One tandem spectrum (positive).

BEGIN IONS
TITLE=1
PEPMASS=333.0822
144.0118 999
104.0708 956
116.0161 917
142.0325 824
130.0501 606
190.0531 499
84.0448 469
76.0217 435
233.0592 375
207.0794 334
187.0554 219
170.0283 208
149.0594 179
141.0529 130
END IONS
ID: Ion formula C13H17O10+; adduct and structure open. A better scan would help confirm this. Much of the strong signal is not assigned to this ion. Observed at 0.7 min.

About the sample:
Source given for the study: food metagenome
Instrument: maXis
Preparation in this study: Food samples extracted following Global FoodOmics protocol; analysed by untargeted LC-MS/MS on a maXis qTOF instrument; injection volume and dilution vary.
This injection: method: dilution 1x; material: strawberry, self picked from field, washed and refrigerated
Title: GFOP - subsets - Qemistree
Tags: food, global foodomics
Repository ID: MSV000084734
